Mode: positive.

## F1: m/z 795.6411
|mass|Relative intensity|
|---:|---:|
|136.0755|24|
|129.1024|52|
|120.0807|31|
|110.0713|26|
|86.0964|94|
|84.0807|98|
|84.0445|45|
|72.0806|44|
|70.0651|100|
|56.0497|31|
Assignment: Small ions: 136.0755 C8H10NO+, 129.1024 C6H13N2O+, 120.0807 C8H10N+, 110.0713 C5H8N3+, 86.0964 C5H12N+, 84.0807 C5H10N+, 84.0445 C4H6NO+, 72.0806 C4H10N+, 70.0651 C4H8N+, 56.0497 C3H6N+. Eluted at 4.9 min.

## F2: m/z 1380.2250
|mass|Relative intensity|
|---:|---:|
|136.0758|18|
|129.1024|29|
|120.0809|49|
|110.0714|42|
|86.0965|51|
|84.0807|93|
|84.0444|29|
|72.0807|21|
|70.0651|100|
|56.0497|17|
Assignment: Small ions: 136.0758 C8H10NO+, 129.1024 C6H13N2O+, 120.0809 C8H10N+, 110.0714 C5H8N3+, 86.0965 C5H12N+, 84.0807 C5H10N+, 84.0444 C4H6NO+, 72.0807 C4H10N+, 70.0651 C4H8N+, 56.0497 C3H6N+. Eluted at 5.0 min.

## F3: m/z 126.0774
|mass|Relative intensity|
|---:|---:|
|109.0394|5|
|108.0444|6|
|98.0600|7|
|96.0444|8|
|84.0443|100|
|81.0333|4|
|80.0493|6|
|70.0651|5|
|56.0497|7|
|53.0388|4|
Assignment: Tentative composition C4H8N5+. This spectrum alone may not be enough to confirm it. Eluted at 1.0 min.

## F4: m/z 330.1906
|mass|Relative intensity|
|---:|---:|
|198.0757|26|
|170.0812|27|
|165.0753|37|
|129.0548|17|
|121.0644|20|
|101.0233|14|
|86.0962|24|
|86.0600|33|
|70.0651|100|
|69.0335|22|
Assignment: Tentative composition C16H28NO6+. (p = 0.82). Eluted at 4.2 min.
Assigned peaks: 69.0335 C4H5O+ | 70.0651 C4H8N+ | 86.0600 C4H8NO+ | 86.0962 C5H12N+ | 101.0233 C4H5O3+ | 121.0644 C8H9O+ | 129.0548 C6H9O3+ | 165.0753 C6H13O5+ | 170.0812 C8H12NO3+ | 198.0757 C9H12NO4+

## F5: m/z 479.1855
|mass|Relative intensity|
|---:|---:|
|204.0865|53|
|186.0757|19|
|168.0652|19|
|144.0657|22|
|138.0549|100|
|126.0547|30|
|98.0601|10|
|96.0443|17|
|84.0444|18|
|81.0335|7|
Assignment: Likely (NAG)(NAM)-None, CC(=O)NC1C(OC2C(CO)OC(O)C(NC(C)=O)C2OC(C)C(=O)O)OC(CO)C(O)C1O or a close isomer (C19H32N2O13, [M+H-H2O]+). Likely class: Organooxygen compounds. (p = 0.81). Eluted at 1.5 min.
Structure candidates, most likely first: (NAG)(NAM)-None, CC(=O)NC1C(OC2C(CO)OC(O)C(NC(C)=O)C2OC(C)C(=O)O)OC(CO)C(O)C1O as [M+H-H2O]+ (0.48) | (NAG)(anNAM)-None, CC(=O)NC1C(OC2C3COC(O3)C(NC(C)=O)C2OC(C)C(=O)O)OC(CO)C(O)C1O as [M+H]+ (0.07) | beta-MurNAc-(1->4)-GlcpNAc, CC(=O)NC1C(O)OC(CO)C(OC2OC(CO)C(O)C(OC(C)C(=O)O)C2NC(C)=O)C1O as [M+H-H2O]+ (0.07) | CC(=O)NC1C(OC(=O)C(C)OC2C(O)C(CO)OC(O)C2NC(C)=O)OC(CO)C(O)C1O as [M+H-H2O]+ (0.03) | not listed (0.35)
Assigned peaks: 81.0335 C5H5O+ | 84.0444 C4H6NO+ | 96.0443 C5H6NO+ | 98.0601 C5H8NO+ | 126.0547 C6H8NO2+ | 138.0549 C7H8NO2+ | 144.0657 C6H10NO3+ | 168.0652 C8H10NO3+ | 186.0757 C8H12NO4+ | 204.0865 C8H14NO5+

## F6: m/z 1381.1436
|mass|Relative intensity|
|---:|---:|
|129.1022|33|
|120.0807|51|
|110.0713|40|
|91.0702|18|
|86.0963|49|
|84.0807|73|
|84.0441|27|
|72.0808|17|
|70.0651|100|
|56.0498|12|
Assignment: Small ions: 129.1022 C6H13N2O+, 120.0807 C8H10N+, 110.0713 C5H8N3+, 86.0963 C5H12N+, 84.0807 C5H10N+, 84.0441 C4H6NO+, 72.0808 C4H10N+, 70.0651 C4H8N+, 56.0498 C3H6N+. Eluted at 5.0 min.

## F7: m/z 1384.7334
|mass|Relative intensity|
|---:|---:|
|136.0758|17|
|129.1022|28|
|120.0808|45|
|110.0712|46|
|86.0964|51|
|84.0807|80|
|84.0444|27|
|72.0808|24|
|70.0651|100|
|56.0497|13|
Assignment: Small ions: 136.0758 C8H10NO+, 129.1022 C6H13N2O+, 120.0808 C8H10N+, 110.0712 C5H8N3+, 86.0964 C5H12N+, 84.0807 C5H10N+, 84.0444 C4H6NO+, 72.0808 C4H10N+, 70.0651 C4H8N+, 56.0497 C3H6N+. Eluted at 4.9 min.

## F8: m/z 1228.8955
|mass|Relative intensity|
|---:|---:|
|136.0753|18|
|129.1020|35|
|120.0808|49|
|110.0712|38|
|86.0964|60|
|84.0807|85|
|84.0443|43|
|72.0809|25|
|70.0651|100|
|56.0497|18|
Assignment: Small ions: 136.0753 C8H10NO+, 129.1020 C6H13N2O+, 120.0808 C8H10N+, 110.0712 C5H8N3+, 86.0964 C5H12N+, 84.0807 C5H10N+, 84.0443 C4H6NO+, 72.0809 C4H10N+, 70.0651 C4H8N+, 56.0497 C3H6N+. Eluted at 4.9 min.

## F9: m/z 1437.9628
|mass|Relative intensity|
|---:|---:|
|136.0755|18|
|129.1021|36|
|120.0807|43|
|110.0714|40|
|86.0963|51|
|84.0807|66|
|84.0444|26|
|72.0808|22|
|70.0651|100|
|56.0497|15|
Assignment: Small ions: 136.0755 C8H10NO+, 129.1021 C6H13N2O+, 120.0807 C8H10N+, 110.0714 C5H8N3+, 86.0963 C5H12N+, 84.0807 C5H10N+, 84.0444 C4H6NO+, 72.0808 C4H10N+, 70.0651 C4H8N+, 56.0497 C3H6N+. Eluted at 4.9 min.

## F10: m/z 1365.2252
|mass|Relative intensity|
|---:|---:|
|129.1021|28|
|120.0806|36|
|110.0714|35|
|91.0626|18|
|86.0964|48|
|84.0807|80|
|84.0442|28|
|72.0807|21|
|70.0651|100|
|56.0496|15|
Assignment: Small ions: 129.1021 C6H13N2O+, 120.0806 C8H10N+, 110.0714 C5H8N3+, 86.0964 C5H12N+, 84.0807 C5H10N+, 84.0442 C4H6NO+, 72.0807 C4H10N+, 70.0651 C4H8N+, 56.0496 C3H6N+. Eluted at 4.9 min.

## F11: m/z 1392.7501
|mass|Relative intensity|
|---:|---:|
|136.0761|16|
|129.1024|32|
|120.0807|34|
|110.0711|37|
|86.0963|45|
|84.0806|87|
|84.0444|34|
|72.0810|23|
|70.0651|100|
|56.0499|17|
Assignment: Small ions: 136.0761 C8H10NO+, 129.1024 C6H13N2O+, 120.0807 C8H10N+, 110.0711 C5H8N3+, 86.0963 C5H12N+, 84.0806 C5H10N+, 84.0444 C4H6NO+, 72.0810 C4H10N+, 70.0651 C4H8N+, 56.0499 C3H6N+. Eluted at 4.9 min.

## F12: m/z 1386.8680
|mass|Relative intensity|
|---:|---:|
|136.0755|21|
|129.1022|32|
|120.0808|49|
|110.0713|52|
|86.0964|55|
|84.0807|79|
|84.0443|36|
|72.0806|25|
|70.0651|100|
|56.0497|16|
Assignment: Small ions: 136.0755 C8H10NO+, 129.1022 C6H13N2O+, 120.0808 C8H10N+, 110.0713 C5H8N3+, 86.0964 C5H12N+, 84.0807 C5H10N+, 84.0443 C4H6NO+, 72.0806 C4H10N+, 70.0651 C4H8N+, 56.0497 C3H6N+. Eluted at 4.9 min.

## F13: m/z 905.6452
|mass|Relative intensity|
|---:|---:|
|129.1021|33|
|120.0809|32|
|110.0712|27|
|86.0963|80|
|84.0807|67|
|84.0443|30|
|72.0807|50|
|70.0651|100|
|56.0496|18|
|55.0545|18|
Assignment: Small ions: 129.1021 C6H13N2O+, 120.0809 C8H10N+, 110.0712 C5H8N3+, 86.0963 C5H12N+, 84.0807 C5H10N+, 84.0443 C4H6NO+, 72.0807 C4H10N+, 70.0651 C4H8N+, 56.0496 C3H6N+, 55.0545 C4H7+. Eluted at 5.0 min.

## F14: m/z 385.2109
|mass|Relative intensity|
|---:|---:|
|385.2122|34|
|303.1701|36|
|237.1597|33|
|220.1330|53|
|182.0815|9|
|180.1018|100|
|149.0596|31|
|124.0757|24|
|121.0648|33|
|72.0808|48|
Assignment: The ion is C22H29N2O4+. This scan alone may not settle the call. (p = 0.95). Eluted at 4.7 min.
Assigned peaks: 72.0808 C4H10N+ | 121.0648 C8H9O+ | 124.0757 C7H10NO+ | 149.0596 C9H9O2+ | 180.1018 C10H14NO2+ | 182.0815 C9H12NO3+ | 220.1330 C13H18NO2+ | 237.1597 C13H21N2O2+ | 303.1701 C17H23N2O3+ | 385.2122 precursor

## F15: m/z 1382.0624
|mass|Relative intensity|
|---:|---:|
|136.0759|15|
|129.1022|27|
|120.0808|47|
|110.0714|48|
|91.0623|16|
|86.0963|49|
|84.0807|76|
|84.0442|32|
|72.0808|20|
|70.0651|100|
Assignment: Small ions: 136.0759 C8H10NO+, 129.1022 C6H13N2O+, 120.0808 C8H10N+, 110.0714 C5H8N3+, 86.0963 C5H12N+, 84.0807 C5H10N+, 84.0442 C4H6NO+, 72.0808 C4H10N+, 70.0651 C4H8N+. Eluted at 5.0 min.

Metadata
Sample origin: Mus musculus
Instrument: Q Exactive
Extract: 70% methanol
Material: cecum
Study: BAAT knockout mouse metabolome
Tags: Mouse, bile acid, BAAT
